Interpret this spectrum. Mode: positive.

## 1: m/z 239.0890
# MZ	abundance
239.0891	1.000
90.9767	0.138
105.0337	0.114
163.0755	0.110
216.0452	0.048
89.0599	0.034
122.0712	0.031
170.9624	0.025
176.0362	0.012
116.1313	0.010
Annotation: C10H16NaO5+; most likely C10H16O5 as [M+Na]+. No structure assigned. This ion alone may not settle the call. Retention 0.6 min.
Assigned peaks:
  239.0891 precursor
  163.0755 C10H11O2+ (loss of H5NaO3)
  105.0337 C7H5O+
  89.0599 C4H9O2+

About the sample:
Source given for the study: environmental samples
Instrument: Q Exactive
Material: reef water dissolved organic matter
Setting: coral reef
Title: Moorea2021 Diel PearlJam Recharge
